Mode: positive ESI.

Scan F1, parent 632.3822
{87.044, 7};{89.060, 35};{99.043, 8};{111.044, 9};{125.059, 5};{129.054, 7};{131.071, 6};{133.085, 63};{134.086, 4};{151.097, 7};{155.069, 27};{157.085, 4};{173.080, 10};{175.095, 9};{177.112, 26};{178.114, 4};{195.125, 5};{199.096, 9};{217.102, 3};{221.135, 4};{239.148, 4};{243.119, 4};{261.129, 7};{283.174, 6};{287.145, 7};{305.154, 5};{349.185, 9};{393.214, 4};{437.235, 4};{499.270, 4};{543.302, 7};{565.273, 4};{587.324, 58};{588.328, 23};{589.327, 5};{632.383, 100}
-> Ion formula probably C33H55NNaO9+. This ion alone may not settle the call. (p = 0.58). Retention time: 227 s.
Peak assignments: 87.044: C4H7O2+ | 111.044: C6H7O2+ | 125.059: C7H9O2+ | 129.054: C6H9O3+ | 131.071: C6H11O3+ | 151.097: C6H15O4+ | 157.085: C8H13O3+ | 175.095: C8H15O4+ | 199.096: C10H15O4+ | 239.148: C10H23O6+ | 283.174: C12H27O7+ | 499.270: C27H40NaO7+ | 587.324: C31H48NaO9+ | 632.383: C33H55NNaO9+ (precursor)

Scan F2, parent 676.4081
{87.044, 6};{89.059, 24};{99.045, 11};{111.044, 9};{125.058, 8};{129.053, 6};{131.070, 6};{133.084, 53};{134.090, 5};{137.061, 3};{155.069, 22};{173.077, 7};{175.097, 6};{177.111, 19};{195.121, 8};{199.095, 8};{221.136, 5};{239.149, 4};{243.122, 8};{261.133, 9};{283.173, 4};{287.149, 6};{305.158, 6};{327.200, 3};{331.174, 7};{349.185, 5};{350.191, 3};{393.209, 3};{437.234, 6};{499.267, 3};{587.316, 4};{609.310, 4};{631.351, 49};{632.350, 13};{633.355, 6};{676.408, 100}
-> Mass differences fit C2H7N to 631.351. By mass alone: 89.059 C4H9O2+, 87.044 C4H7O2+. Retention time: 232 s.

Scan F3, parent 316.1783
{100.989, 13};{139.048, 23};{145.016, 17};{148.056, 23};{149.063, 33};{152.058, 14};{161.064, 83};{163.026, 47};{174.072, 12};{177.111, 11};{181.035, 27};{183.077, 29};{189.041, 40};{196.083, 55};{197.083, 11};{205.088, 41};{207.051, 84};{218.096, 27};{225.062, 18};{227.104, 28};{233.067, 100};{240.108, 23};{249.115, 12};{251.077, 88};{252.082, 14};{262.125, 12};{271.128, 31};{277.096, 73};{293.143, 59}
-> Reads as calcium adduct ion (CaC15H29N2ONa+). (p = 0.69). Retention time: 234 s.

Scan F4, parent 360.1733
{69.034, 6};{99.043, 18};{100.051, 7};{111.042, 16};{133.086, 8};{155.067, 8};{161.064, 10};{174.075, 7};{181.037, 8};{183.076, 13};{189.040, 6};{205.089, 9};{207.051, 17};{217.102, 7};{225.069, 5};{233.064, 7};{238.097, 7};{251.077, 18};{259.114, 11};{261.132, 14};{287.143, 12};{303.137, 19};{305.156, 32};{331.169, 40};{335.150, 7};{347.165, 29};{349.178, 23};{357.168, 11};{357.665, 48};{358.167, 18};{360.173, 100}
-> Ion formula probably C18H27NNaO5+. This ion alone may not settle the call. Retention time: 236 s.

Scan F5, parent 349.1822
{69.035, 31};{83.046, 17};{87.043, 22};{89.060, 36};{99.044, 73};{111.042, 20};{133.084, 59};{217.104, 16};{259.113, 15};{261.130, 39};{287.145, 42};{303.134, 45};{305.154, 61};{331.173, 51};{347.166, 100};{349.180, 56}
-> Mass differences fit H2O to 331.173. By mass alone: 89.060 C4H9O2+, 87.043 C4H7O2+. Retention time: 237 s.

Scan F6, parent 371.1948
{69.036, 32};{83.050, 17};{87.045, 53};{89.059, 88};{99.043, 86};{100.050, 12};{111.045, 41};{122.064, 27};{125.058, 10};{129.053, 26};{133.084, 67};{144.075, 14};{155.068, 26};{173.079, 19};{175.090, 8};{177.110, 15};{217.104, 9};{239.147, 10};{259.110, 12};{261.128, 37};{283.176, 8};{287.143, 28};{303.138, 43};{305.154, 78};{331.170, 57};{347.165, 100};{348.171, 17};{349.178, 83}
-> By mass alone: 89.059 C4H9O2+, 87.045 C4H7O2+. Retention time: 241 s.

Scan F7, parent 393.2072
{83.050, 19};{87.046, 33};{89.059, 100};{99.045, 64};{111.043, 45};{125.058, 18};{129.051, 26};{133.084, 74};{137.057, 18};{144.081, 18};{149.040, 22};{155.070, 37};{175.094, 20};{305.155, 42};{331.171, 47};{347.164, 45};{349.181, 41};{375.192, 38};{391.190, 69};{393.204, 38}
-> Mass differences fit C2H6O to 347.164. By mass alone: 89.059 C4H9O2+, 87.046 C4H7O2+. Retention time: 246 s.

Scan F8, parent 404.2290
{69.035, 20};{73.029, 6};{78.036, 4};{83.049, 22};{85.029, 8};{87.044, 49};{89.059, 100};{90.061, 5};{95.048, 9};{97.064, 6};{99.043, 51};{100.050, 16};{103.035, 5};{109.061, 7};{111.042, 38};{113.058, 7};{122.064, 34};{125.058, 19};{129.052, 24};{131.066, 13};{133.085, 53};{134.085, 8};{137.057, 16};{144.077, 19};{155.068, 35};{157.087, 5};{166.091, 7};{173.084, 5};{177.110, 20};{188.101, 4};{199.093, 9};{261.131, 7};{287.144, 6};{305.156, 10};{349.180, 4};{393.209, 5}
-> By mass alone: 89.059 C4H9O2+, 87.044 C4H7O2+, 85.029 C4H5O2+, 73.029 C3H5O2+, 69.035 C4H5O+. Retention time: 249 s.

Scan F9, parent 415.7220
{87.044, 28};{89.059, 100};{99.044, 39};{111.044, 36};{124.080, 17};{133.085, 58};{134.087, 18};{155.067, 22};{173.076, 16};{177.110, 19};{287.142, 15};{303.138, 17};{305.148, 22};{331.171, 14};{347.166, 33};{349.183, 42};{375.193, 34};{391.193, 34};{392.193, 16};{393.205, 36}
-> By mass alone: 89.059 C4H9O2+, 87.044 C4H7O2+. Retention time: 250 s.

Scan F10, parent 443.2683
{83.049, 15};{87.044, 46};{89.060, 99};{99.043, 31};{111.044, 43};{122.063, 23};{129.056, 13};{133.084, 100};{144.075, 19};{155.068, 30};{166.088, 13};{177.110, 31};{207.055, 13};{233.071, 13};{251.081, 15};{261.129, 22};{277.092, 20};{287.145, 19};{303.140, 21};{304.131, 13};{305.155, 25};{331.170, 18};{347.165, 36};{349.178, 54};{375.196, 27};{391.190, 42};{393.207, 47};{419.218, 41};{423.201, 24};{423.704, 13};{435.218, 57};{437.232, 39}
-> By mass alone: 89.060 C4H9O2+, 87.044 C4H7O2+. Retention time: 253 s.

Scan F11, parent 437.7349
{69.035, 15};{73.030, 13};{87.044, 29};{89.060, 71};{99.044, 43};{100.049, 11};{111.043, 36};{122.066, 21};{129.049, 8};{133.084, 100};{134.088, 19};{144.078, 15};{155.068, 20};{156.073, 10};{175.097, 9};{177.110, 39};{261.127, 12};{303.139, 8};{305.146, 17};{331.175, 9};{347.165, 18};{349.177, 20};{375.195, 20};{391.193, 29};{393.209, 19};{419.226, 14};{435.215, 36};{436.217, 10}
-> By mass alone: 89.060 C4H9O2+, 87.044 C4H7O2+. Retention time: 253 s.

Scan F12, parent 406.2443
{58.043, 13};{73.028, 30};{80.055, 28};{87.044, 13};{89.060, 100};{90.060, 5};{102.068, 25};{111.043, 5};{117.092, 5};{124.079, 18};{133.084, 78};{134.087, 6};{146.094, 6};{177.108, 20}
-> By mass alone: 89.060 C4H9O2+, 87.044 C4H7O2+, 73.028 C3H5O2+. Retention time: 254 s.

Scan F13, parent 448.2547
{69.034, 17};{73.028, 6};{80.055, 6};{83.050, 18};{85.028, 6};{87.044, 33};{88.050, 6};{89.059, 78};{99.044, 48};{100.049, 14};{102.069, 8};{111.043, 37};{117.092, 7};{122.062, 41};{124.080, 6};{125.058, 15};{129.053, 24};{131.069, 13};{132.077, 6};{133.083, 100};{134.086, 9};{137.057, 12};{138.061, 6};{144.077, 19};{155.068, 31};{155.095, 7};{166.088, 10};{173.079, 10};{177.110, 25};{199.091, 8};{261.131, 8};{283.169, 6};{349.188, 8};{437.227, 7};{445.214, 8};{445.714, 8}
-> By mass alone: 89.059 C4H9O2+, 87.044 C4H7O2+, 73.028 C3H5O2+. Retention time: 256 s.

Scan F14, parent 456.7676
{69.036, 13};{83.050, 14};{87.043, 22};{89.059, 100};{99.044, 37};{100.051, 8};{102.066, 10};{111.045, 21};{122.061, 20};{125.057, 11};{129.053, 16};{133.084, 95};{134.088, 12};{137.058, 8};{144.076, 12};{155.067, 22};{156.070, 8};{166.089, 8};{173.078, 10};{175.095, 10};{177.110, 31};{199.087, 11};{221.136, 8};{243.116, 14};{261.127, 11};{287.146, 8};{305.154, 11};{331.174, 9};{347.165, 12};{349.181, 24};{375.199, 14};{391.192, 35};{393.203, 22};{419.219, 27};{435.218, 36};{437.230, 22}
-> By mass alone: 89.059 C4H9O2+, 87.043 C4H7O2+. Retention time: 256 s.

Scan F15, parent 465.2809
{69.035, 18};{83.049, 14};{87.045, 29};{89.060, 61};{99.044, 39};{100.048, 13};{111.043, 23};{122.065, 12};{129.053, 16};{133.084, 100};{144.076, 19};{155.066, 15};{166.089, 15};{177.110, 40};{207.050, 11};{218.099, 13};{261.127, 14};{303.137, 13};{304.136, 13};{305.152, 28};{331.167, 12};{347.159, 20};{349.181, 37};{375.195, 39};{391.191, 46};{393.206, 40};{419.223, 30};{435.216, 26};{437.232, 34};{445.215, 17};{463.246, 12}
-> By mass alone: 89.060 C4H9O2+, 87.045 C4H7O2+, 69.035 C4H5O+. Retention time: 256 s.

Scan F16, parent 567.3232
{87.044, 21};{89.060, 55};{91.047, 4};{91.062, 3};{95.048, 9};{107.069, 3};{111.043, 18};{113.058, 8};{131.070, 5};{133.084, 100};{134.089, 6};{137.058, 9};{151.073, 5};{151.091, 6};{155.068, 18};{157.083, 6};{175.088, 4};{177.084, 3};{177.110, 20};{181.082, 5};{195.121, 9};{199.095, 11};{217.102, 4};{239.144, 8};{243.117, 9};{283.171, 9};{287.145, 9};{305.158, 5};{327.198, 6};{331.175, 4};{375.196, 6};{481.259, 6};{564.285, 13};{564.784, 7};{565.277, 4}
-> By mass alone: 89.060 C4H9O2+, 87.044 C4H7O2+. Retention time: 258 s.

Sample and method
Source given for the study: food metagenome
Instrument: maXis
Method: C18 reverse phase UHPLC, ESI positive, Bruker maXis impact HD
Material: Pork_bacon_smoked_or_cured_cooked
Extract: ethanol-water (19:1)
Setting: solid material, frozen
Data set: GFOP - Food - Beverage - Data set 1
MassIVE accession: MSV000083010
